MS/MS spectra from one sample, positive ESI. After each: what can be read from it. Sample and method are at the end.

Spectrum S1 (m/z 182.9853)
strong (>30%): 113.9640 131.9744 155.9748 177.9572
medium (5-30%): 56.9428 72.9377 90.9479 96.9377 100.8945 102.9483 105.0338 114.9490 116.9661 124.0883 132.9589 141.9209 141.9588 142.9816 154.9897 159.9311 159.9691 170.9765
Likely inorganic or metal-containing ion. Confidence 0.80. RT = 14.8 min

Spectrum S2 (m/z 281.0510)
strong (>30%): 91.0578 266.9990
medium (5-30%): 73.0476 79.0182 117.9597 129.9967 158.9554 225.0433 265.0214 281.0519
Likely siloxane background ion. Confidence 0.95. RT = 14.9 min

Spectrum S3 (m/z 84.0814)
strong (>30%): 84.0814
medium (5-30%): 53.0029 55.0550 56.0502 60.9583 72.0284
Ion formula probably C5H10N+. Confidence 0.71. RT = 14.8 min.
Peak assignments: 84.0814 = C5H10N+ precursor; 56.0502 = C3H6N+ loss of C2H4; 55.0550 = C4H7+ loss of CH3N
Possible structures for C5H9N [M+H]+ (probability): Pentanenitrile, CCCCC#N (0.07); 2-methyl-1-azabicyclo[1.1.1]pentane, CC1C2CN1C2 (0.05); something else (0.88)

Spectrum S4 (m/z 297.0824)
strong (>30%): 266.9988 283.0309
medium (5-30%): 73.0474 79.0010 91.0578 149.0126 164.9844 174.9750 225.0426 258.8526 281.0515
Reads as iron adduct ion (FeC10H25O4S+). Confidence 0.68. RT = 14.8 min

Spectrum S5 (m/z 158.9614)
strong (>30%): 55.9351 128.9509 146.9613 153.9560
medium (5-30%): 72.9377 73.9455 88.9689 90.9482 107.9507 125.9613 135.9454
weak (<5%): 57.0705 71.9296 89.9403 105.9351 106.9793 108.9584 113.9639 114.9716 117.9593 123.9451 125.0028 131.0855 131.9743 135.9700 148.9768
Likely inorganic or metal-containing ion. Confidence 0.80. RT = 14.8 min

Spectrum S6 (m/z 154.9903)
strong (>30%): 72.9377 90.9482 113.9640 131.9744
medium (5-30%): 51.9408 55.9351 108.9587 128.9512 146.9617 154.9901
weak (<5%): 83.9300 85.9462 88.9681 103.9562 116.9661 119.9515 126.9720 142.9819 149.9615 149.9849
Likely inorganic or metal-containing ion. Confidence 0.80. RT = 14.8 min

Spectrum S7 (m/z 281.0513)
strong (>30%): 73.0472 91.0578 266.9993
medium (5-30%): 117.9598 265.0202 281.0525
Likely siloxane background ion. Confidence 0.95. RT = 14.8 min

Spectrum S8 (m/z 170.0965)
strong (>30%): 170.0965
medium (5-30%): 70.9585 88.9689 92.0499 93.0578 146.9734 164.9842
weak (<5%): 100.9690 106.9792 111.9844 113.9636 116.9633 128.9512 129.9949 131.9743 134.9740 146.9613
Ion formula C12H12N+; adduct and structure open. A better scan would help confirm this. RT = 14.9 min

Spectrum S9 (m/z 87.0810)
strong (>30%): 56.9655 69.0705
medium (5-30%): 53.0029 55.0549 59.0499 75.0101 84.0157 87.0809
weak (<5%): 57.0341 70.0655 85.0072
Ion C5H11O+, likely [M+H]+ of C5H10O; structure open. Confidence 0.88. RT = 14.9 min.
Peak assignments: 87.0809 = C5H11O+ precursor; 69.0705 = C5H9+ loss of H2O; 59.0499 = C3H7O+ loss of C2H4; 55.0549 = C4H7+ loss of CH4O
Possible structures for C5H10O [M+H]+ (probability): Pentanal, CCCCC=O (0.20); Cyclopentanol, OC1CCCC1 (0.06); 1-Penten-3-ol, C=CC(O)CC (0.05); Tetrahydropyran, C1CCOCC1 (0.05); something else (0.64)

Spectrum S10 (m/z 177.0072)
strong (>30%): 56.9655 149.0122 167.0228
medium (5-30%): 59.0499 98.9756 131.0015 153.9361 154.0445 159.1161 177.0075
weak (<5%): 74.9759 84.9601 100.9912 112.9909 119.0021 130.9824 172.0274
Reads as calcium adduct ion (CaC4H9O5+). Confidence 0.97. RT = 14.8 min

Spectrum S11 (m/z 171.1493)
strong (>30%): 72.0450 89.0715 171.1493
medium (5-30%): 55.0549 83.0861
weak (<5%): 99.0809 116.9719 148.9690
Ion C9H19N2O+, likely [M+H]+ of C9H18N2O; structure open. Confidence 0.90. RT = 14.8 min.
Peak assignments: 171.1493 = C9H19N2O+ precursor; 89.0715 = C3H9N2O+ loss of C6H10; 83.0861 = C6H11+ loss of C3H8N2O; 72.0450 = C3H6NO+ loss of C6H13N; 55.0549 = C4H7+ loss of C5H12N2O
Possible structures for C9H18N2O [M+H]+ (probability): 3-Cyclohexyl-1,1-dimethylurea, CN(C)C(=O)NC1CCCCC1 (0.28); something else (0.72)

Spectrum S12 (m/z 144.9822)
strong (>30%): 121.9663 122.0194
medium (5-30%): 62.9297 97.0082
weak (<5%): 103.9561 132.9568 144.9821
Likely inorganic or metal-containing ion. Confidence 0.80. RT = 14.8 min

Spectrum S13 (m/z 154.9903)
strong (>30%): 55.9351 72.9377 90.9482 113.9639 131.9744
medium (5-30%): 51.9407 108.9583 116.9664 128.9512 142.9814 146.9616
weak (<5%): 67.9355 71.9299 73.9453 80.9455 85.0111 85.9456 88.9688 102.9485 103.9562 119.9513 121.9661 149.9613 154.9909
Likely inorganic or metal-containing ion. Confidence 0.80. RT = 14.9 min

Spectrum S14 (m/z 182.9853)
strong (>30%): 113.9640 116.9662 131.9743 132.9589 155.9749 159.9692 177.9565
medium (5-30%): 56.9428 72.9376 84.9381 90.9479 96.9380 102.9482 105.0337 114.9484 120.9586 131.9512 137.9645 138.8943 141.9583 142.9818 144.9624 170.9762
Likely inorganic or metal-containing ion. Confidence 0.80. RT = 14.9 min

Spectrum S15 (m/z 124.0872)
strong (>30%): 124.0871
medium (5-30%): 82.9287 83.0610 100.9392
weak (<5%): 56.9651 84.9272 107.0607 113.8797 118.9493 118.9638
Ion formula probably C6H10N3+. RT = 14.8 min

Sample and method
Organism: Synechococcus elongatus
Mass spectrometer: Q Exactive HF
Preparation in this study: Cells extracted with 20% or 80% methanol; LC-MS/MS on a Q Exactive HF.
Run details: genotype: cutA deletion; strain: PCC 7942; extract: 20% methanol
Data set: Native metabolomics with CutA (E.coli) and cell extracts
Keywords: Native metabolomics, CutA
Repository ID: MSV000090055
